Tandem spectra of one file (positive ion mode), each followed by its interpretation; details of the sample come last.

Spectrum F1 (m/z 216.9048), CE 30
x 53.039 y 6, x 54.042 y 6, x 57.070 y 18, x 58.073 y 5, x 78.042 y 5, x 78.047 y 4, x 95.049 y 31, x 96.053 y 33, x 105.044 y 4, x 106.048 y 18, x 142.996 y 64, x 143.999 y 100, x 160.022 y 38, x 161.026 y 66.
Formula: undetermined. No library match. Elutes at 6.3 min.

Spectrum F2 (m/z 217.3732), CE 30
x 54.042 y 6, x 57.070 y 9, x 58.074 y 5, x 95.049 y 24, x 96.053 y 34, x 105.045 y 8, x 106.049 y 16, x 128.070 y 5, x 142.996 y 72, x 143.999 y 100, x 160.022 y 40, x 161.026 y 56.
Formula: undetermined. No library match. Elutes at 6.3 min.

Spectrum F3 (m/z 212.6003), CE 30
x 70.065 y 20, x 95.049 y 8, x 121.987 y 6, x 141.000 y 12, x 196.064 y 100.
Formula: undetermined. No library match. Elutes at 6.4 min.

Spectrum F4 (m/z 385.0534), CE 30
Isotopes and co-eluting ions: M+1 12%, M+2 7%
x 133.061 y 2, x 146.060 y 2, x 147.077 y 1, x 175.040 y 13 ion C10H7O3+, x 176.043 y 10, x 188.056 y 1, x 201.055 y 34 ion C12H9O3+, x 207.066 y 41 ion C11H11O4+, x 208.069 y 50, x 222.136 y 2, x 223.054 y 6, x 223.139 y 2, x 341.066 y 2, x 385.053 y 100 ion precursor.
C14H18KO10+; most likely C14H18O10 as [M+K]+. No structure assigned. Likely class: Organooxygen compounds. This ion alone may not settle the call. Estimated probability 0.91. Elutes at 6.7 min.

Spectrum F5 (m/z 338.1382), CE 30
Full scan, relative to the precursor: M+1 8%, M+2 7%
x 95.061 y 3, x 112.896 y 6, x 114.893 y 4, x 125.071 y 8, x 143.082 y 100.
Formula candidates: C12H24N3O6S+ (77% of fragment height). If right, neutral C12H23N3O6S, [M+H]+. Assuming C12H24N3O6S+: fragment formulas: 143.082 C6H11N2O2+, 125.071 C6H9N2O+. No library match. Elutes at 6.7 min.

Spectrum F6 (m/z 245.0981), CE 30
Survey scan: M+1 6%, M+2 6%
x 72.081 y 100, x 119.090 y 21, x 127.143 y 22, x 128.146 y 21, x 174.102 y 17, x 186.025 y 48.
Neutral losses: C3H9N to 186.025. Low-mass fragments fit 174.102 C10H12N3+. Formula: undetermined. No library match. Elutes at 7.0 min.

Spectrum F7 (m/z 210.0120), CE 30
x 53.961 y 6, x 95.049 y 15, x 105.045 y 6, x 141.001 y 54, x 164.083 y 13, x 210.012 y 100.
Formula: undetermined. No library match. Elutes at 7.1 min.

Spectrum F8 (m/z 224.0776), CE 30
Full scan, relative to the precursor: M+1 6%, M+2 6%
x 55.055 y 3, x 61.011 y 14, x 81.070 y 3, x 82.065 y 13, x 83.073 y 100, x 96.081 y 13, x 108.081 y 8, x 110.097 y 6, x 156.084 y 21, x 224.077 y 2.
Formula candidates: C8H18NO2S2+ (100% of fragment height). Assuming C8H18NO2S2+: peaks explained: 156.084 C8H14NS+, 110.097 C7H12N+, 108.081 C7H10N+, 96.081 C6H10N+, 82.065 C5H8N+, 61.011 C2H5S+. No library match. Elutes at 7.2 min.

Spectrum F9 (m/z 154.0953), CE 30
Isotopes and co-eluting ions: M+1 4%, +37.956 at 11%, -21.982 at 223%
x 86.060 y 10 ion C4H8NO+ (CH5N2Na lost), x 87.044 y 82, x 111.089 y 76 ion C4H12N2Na+ (HNCO lost), x 154.096 y 100 ion precursor.
C5H13N3NaO+; most likely C5H13N3O as [M+Na]+. No structure assigned. Estimated probability 0.99. Elutes at 7.6 min.
Ranked candidates for C5H13N3O [M+Na]+: N-carbamoylputrescine, NCCCCNC(N)=O, p=0.13 | 2-(dimethylamino)ethylurea, CN(C)CCNC(N)=O, p=0.07 | none of these, p=0.80

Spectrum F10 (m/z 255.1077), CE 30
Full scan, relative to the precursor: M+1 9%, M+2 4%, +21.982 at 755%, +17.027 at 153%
x 57.034 y 39 ion C3H5O+, x 61.029 y 49 ion C2H5O2+, x 73.029 y 21 ion C3H5O2+, x 75.044 y 34 ion C3H7O2+, x 85.029 y 79 ion C4H5O2+, x 91.039 y 100 ion C3H7O3+, x 93.055 y 87 ion C3H9O3+, x 97.029 y 31 ion C5H5O2+, x 112.087 y 11, x 115.039 y 5 ion C5H7O3+, x 127.039 y 27 ion C6H7O3+, x 145.050 y 47 ion C6H9O4+, x 158.093 y 9, x 163.060 y 40 ion C6H11O5+ (C3H8O3 lost).
Tentatively OCC(O)COC1OC(CO)C(O)C(O)C1O or a related isomer (C9H18O8, [M+H]+). Estimated probability 0.51. Elutes at 7.7 min.
Ranked candidates for C9H18O8 [M+H]+: OCC(O)COC1OC(CO)C(O)C(O)C1O, p=0.32 | 2-(alpha-galactosyl)glycerol, OCC(CO)OC1OC(CO)C(O)C(O)C1O, p=0.23 | OCC(O)COC1(O)COC(C(O)CO)C1O, p=0.03 | none of these, p=0.42

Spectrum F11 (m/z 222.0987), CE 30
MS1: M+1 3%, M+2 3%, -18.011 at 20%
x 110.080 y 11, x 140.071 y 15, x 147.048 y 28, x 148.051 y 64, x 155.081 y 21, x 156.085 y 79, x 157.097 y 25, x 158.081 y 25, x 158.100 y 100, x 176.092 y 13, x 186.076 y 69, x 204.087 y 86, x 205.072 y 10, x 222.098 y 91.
The ion is C8H17N2O3S+. The selected precursor is its M+1 isotope peak. Elutes at 8.2 min.

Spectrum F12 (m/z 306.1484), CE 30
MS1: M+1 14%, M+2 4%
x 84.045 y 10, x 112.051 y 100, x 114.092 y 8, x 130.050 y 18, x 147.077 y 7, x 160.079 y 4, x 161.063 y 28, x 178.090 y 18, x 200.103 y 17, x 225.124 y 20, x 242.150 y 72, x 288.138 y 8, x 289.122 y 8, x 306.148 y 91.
Tentatively Nopaline, N=C(N)NCCCC(NC(CCC(=O)O)C(=O)O)C(=O)O or a related isomer (C11H20N4O6, [M+H]+). The selected precursor is its M+1 isotope peak. Estimated probability 0.56. Elutes at 8.2 min.

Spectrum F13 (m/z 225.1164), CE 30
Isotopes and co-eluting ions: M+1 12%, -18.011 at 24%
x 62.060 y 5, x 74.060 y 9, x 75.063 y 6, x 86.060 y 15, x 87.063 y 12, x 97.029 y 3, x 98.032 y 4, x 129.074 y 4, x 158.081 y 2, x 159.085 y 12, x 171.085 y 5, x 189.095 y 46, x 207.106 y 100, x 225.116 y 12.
The ion is C8H18NO6+. The selected precursor is its M+1 isotope peak. Elutes at 8.3 min.

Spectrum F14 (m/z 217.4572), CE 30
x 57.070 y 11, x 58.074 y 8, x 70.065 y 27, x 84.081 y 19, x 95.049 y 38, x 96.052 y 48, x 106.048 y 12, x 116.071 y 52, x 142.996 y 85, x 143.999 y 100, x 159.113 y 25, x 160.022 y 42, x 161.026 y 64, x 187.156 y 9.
Formula: undetermined. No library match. Elutes at 8.5 min.

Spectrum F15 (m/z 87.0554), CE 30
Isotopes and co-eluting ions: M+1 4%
x 70.029 y 100 ion C3H4NO+ (NH3 lost), x 87.055 y 26 ion precursor.
C3H7N2O+; most likely C3H6N2O as [M+H]+. No structure assigned. A better scan would help confirm this. Estimated probability 0.86. Elutes at 8.7 min.
Ranked candidates for C3H6N2O [M+H]+: 2-Imidazolidinone, O=C1NCCN1, p=0.31 | none of these, p=0.69

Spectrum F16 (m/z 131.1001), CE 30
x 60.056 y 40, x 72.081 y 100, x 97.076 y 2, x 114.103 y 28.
Formula: undetermined. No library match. The spectrum may be mixed. Elutes at 8.9 min.

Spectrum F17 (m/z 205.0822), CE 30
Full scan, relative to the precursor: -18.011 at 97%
x 56.050 y 4 ion C3H6N+, x 72.044 y 3, x 102.055 y 11 ion C4H8NO2+, x 130.050 y 100 ion C5H8NO3+ (C2H5NO2 lost), x 148.061 y 3, x 159.076 y 4 ion C6H11N2O3+ (CH2O2 lost), x 170.045 y 2, x 177.087 y 6 ion C6H13N2O4+ (CO lost), x 205.082 y 11 ion precursor.
C7H13N2O5+; most likely C7H12N2O5 as [M+H]+. No structure assigned. Likely class: Carboxylic acids and derivatives. Estimated probability 0.80. Elutes at 9.0 min.
Ranked candidates for C7H12N2O5 [M+H]+: glycyl-glutamate, NCC(=O)NC(CCC(=O)O)C(=O)O, p=0.08 | Glutamylglycine, NC(CCC(=O)NCC(=O)O)C(=O)O, p=0.05 | none of these, p=0.87

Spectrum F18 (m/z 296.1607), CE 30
x 84.081 y 100 ion C5H10N+, x 87.055 y 4, x 130.086 y 63 ion C6H12NO2+, x 134.081 y 2, x 149.071 y 2, x 167.082 y 9 ion C8H11N2O2+, x 195.048 y 5, x 211.072 y 3, x 212.075 y 23, x 225.123 y 2, x 260.096 y 26, x 278.105 y 3, x 296.161 y 35 ion precursor.
Ion formula probably C14H22N3O4+. Estimated probability 0.65. Elutes at 9.1 min.

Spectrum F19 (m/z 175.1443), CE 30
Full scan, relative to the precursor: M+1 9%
x 84.081 y 95 ion C5H10N+ (C3H9NO2 lost), x 130.086 y 100 ion C6H12NO2+ (C2H7N lost), x 130.123 y 18 ion C7H16NO+ (CH3NO lost), x 158.117 y 4, x 175.144 y 90 ion precursor.
C8H19N2O2+; most likely C8H18N2O2 as [M+H]+. No structure assigned. Likely class: Carboxylic acids and derivatives. Estimated probability 0.81. Elutes at 9.1 min.
Ranked candidates for C8H18N2O2 [M+H]+: N6,N6-Dimethyllysine, CN(C)CCCCC(N)C(=O)O, p=0.38 | 2-amino-6-(ethylamino)hexanoic acid, CCNCCCCC(N)C(=O)O, p=0.05 | none of these, p=0.57

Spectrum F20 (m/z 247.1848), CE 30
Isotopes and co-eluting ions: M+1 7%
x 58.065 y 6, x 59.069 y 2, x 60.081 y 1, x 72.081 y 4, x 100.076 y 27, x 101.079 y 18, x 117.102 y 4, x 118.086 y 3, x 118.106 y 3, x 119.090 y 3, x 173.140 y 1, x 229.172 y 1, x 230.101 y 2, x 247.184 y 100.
The ion is C11H24N3O3+. Likely class: Carboxylic acids and derivatives. The selected precursor is its M+1 isotope peak. Estimated probability 0.97. Elutes at 9.2 min.

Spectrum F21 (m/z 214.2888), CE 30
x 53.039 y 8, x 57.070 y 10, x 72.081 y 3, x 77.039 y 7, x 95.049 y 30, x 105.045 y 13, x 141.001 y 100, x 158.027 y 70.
Formula: undetermined. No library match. The spectrum may be mixed. Elutes at 9.4 min.

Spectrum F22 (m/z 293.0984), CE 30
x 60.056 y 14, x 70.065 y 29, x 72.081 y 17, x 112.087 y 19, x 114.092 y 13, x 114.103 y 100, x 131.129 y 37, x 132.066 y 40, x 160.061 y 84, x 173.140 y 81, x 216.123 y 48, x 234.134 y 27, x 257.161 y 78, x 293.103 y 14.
The ion is C10H17N2O8+. A better scan would help confirm this. The spectrum may be mixed. Elutes at 9.8 min.

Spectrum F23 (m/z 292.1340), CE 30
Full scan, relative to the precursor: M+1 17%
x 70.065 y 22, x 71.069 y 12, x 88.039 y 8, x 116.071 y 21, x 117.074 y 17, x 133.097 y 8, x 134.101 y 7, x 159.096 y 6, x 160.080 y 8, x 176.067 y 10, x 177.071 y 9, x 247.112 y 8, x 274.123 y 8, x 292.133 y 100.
[M+H]+ of C10H18N4O6: Argininosuccinic acid, N=C(NCCCC(N)C(=O)O)NC(CC(=O)O)C(=O)O. Likely class: Carboxylic acids and derivatives. The selected precursor is its M+1 isotope peak. Estimated probability 0.91. Elutes at 9.9 min.

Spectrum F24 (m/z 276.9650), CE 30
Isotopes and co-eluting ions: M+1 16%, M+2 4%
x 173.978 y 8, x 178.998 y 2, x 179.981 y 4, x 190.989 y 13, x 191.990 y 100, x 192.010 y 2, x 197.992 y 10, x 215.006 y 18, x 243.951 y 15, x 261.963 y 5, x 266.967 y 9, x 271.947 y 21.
Formula candidates: C8H5O9S+ (28% of fragment height). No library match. Elutes at 10.1 min.

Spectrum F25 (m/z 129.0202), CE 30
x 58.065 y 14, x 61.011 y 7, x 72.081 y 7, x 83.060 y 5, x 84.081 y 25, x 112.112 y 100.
Formula: undetermined. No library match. The spectrum may be mixed. Elutes at 10.2 min.

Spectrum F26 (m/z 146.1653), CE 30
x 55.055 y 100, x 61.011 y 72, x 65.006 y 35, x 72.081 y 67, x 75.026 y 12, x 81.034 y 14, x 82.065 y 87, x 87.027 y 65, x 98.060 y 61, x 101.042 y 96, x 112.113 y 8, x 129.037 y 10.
Tentatively spermidine, NCCCCNCCCN (C7H19N3, [M+H]+). Some main peaks are unassigned, so the spectrum may be mixed. The spectrum may be mixed. Elutes at 13.4 min.

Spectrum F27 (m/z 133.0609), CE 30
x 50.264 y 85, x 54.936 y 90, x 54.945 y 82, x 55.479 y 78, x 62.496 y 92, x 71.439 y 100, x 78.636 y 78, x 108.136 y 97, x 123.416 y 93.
Ion formula probably C4H9N2O3+. Some main peaks are unassigned, so the spectrum may be mixed. Elutes at 13.8 min.

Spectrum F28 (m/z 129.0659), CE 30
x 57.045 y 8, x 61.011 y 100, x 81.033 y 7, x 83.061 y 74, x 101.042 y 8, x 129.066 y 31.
C5H9N2O2+; most likely C5H8N2O2 as [M+H]+. No structure assigned. The spectrum may be mixed. Elutes at 14.0 min.

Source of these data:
Sample origin: Arabidopsis thaliana
Mass spectrometer: Thermo Q Exactive HF hybrid Orbitrap
This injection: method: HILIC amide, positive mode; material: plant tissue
Dataset: Arabidopsis Nit1 knockout metabolomics
